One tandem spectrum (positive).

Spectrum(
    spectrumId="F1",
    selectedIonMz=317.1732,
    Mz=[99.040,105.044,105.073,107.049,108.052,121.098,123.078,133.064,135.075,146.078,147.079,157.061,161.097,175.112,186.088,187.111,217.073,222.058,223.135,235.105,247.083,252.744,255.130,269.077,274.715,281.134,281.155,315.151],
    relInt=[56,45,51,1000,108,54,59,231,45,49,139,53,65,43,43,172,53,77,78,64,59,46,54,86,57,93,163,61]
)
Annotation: C19H25O4+; most likely C19H24O4 as [M+H]+. No structure assigned. A better scan would help confirm this. Retention 3.0 min.
Peaks: 187.111 = C13H15O+ loss of C6H10O3; 175.112 = C12H15O+ loss of C7H10O3; 161.097 = C11H13O+ loss of C8H12O3; 147.079 = C10H11O+ loss of C9H14O3; 133.064 = C9H9O+ loss of C10H16O3; 107.049 = C7H7O+
